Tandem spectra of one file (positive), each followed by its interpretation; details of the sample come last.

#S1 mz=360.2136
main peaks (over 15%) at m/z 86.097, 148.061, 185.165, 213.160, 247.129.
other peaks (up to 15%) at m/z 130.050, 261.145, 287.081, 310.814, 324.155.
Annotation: [M+H]+ of C16H29N3O6; a weak lead is Ile-Val-Glu, CCC(C)C(N)C(=O)NC(C(=O)NC(CCC(=O)O)C(=O)O)C(C)C or something close to it. Retention 230 s.
Structure candidates for C16H29N3O6 [M+H]+, most likely first: Leu-Val-Glu, CC(C)CC(N)C(=O)NC(C(=O)NC(CCC(=O)O)C(=O)O)C(C)C, p=0.18 | Ile-Val-Glu, CCC(C)C(N)C(=O)NC(C(=O)NC(CCC(=O)O)C(=O)O)C(C)C, p=0.09 | Val-Leu-Glu, CC(C)CC(NC(=O)C(N)C(C)C)C(=O)NC(CCC(=O)O)C(=O)O, p=0.04 | none of these, p=0.69

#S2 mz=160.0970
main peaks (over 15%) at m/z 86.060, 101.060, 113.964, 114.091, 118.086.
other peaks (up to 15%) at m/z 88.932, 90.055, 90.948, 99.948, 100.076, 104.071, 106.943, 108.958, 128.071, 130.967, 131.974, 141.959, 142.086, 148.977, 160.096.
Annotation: Mass differences fit C2H2O to 118.086, CH2O2 to 114.091. Peaks explained: 118.086 C5H12NO2+, 114.091 C6H12NO+, 101.060 C5H9O2+, 86.060 C4H8NO+. [M+H]+ of C7H13NO3; best candidate, uncertain: C2:0 N-Acyl 5-aminovaleric acid, CC(=O)NCCCCC(=O)O. Likely class: Carboxylic acids and derivatives. Retention 223 s.
Structure candidates for C7H13NO3 [M+H]+, most likely first: C2:0 N-Acyl 5-aminovaleric acid, CC(=O)NCCCCC(=O)O, p=0.57 | methyl 4-acetamidobutanoate, COC(=O)CCCNC(C)=O (in silico), p=0.03 | none of these, p=0.40

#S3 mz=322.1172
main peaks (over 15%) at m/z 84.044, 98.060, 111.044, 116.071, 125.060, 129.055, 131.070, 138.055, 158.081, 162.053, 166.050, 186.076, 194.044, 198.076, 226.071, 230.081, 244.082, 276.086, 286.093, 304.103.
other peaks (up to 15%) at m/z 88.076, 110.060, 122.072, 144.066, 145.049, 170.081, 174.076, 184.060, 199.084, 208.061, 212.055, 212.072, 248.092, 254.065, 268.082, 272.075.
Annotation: By mass alone: 144.066 C6H10NO3+, 116.071 C5H10NO2+, 110.060 C6H8NO+, 88.076 C4H10NO+, 84.044 C4H6NO+. Possible markers: 84.044 (glutamate or glutamine fragment). No formula scored well. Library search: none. Retention 234 s.

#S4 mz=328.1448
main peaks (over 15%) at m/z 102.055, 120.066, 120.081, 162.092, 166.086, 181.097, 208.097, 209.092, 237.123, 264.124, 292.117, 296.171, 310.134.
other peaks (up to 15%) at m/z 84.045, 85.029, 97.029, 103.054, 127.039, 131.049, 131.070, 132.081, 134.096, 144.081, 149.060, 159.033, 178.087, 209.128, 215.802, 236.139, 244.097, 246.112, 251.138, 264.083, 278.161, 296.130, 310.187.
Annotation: Mass differences fit H2O to 310.134. By mass alone: 120.081 C8H10N+, 120.066 C4H10NO3+, 102.055 C4H8NO2+, 85.029 C4H5O2+, 84.045 C4H6NO+. Possible markers: 120.081 (phenylalanine immonium). No formula scored well. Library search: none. Retention 215 s.

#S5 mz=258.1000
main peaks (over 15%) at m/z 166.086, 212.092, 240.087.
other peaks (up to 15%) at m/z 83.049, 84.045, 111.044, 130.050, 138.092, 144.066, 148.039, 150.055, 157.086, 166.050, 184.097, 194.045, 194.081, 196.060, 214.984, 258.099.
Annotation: By mass alone: 84.045 C4H6NO+. No formula scored well. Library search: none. Retention 209 s.

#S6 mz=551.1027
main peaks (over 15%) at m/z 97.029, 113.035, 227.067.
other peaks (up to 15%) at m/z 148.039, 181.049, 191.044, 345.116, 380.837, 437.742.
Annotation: C18H24N4O14P+; most likely C18H23N4O14P as [M+H]+. No structure assigned. Likely class: Pyrimidine nucleotides. Retention 217 s.
Structure candidates for C18H23N4O14P [M+H]+, most likely first: Uridylyl-(3',5')-uridine, O=c1ccn(C2OC(COP(=O)(O)OC3C(CO)OC(n4ccc(=O)[nH]c4=O)C3O)C(O)C2O)c(=O)[nH]1, p=0.46 | O=c1ccn(C2OC(COP(=O)(O)OC3C(O)C(CO)OC3n3ccc(=O)[nH]c3=O)C(O)C2O)c(=O)[nH]1, p=0.13 | O=c1ccn(C2OC(COP(=O)(O)OCC3OC(n4ccc(=O)[nH]c4=O)C(O)C3O)C(O)C2O)c(=O)[nH]1, p=0.09 | O=c1ccn(C2OC(COP(=O)(O)C3(O)C(CO)OC(n4ccc(=O)[nH]c4=O)C3O)C(O)C2O)c(=O)[nH]1, p=0.04 | none of these, p=0.28

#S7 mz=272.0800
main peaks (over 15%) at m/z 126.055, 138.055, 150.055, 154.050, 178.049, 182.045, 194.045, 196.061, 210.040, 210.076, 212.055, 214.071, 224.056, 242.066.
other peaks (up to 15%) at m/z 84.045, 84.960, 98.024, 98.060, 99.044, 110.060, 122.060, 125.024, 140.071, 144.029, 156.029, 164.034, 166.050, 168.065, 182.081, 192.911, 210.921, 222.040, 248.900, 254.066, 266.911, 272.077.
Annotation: Reads as metal adduct ion. Retention 233 s.

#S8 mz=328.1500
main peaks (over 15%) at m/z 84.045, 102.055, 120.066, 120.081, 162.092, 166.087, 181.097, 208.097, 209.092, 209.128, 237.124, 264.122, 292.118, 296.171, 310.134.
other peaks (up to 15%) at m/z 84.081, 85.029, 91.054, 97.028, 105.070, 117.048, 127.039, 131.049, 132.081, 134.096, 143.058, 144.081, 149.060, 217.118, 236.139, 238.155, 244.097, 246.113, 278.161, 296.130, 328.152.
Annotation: C14H22N3O6+; most likely C14H21N3O6 as [M+H]+. No structure assigned. Retention 211 s.

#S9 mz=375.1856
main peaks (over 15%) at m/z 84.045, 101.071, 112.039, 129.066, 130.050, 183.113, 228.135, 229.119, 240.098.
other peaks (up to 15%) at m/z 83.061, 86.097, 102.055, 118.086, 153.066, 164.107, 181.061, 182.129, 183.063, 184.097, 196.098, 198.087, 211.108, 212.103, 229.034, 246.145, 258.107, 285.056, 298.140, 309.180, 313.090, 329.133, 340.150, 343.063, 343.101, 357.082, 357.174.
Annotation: By mass alone: 130.050 C5H8NO3+, 129.066 C5H9N2O2+, 112.039 C5H6NO2+, 101.071 C4H9N2O+, 84.045 C4H6NO+. Possible markers: 84.045 (glutamate or glutamine fragment). Tentative formulas, best first: C15H27N4O7+ (score 0.11, explains 90%). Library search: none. Retention 236 s.

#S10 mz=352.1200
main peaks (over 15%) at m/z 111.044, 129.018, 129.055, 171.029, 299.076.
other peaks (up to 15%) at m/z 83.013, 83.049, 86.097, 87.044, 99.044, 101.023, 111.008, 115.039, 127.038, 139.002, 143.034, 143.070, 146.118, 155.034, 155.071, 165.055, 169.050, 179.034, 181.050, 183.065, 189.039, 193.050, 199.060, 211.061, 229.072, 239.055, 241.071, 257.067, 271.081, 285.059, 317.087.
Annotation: By mass alone: 111.008 C5H3O3+. Tentative formulas, best first: C11H23NNaO10+ (score 0.08, explains 82%). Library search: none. Retention 210 s.

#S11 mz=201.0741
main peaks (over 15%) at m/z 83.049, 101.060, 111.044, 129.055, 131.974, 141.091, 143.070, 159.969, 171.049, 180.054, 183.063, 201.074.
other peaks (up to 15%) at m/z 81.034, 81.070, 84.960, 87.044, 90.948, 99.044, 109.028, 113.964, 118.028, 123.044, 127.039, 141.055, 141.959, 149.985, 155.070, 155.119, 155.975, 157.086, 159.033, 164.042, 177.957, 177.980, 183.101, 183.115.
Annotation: Mass differences fit H2O to 183.063. Fragment formulas: 183.063 C7H12NaO4+, 129.055 C6H9O3+, 111.044 C6H7O2+, 101.060 C5H9O2+. C7H14NaO5+; most likely C7H14O5 as [M+Na]+. No structure assigned. Retention 211 s.

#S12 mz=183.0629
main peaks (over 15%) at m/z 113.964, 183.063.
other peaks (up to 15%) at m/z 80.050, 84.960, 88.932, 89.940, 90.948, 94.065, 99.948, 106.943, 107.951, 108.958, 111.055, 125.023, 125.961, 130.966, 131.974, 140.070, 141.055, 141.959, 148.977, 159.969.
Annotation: Tentative composition C7H12NaO4+. Retention 210 s.

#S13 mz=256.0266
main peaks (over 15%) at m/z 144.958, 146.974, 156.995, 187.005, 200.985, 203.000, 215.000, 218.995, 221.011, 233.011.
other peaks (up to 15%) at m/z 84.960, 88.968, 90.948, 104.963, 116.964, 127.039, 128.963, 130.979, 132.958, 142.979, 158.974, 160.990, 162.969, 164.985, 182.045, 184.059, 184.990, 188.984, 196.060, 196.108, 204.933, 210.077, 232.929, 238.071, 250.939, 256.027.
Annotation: Reads as iron adduct ion (FeC9H14NO4+). Retention 214 s.

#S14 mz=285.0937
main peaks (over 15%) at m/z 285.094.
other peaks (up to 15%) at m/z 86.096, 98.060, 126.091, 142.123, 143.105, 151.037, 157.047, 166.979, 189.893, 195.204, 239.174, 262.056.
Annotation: No formula scored well. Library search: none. Retention 229 s.

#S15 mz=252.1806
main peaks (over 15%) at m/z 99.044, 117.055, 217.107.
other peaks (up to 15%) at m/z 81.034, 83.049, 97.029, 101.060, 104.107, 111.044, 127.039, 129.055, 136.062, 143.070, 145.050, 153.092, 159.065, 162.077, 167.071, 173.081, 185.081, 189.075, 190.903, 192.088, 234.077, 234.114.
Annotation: By mass alone: 104.107 C5H14NO+. No formula scored well. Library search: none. Retention 228 s.

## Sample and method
Organism or sample type: Serratia plymuthica
Instrument: Q-Exactive
Study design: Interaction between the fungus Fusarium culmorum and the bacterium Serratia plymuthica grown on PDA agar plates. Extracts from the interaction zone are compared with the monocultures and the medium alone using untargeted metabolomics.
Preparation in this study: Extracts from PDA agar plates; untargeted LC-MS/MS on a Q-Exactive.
Medium: PDA agar
Treatment: monoculture
Title: Fusarium - Serratia Interaction
Tags: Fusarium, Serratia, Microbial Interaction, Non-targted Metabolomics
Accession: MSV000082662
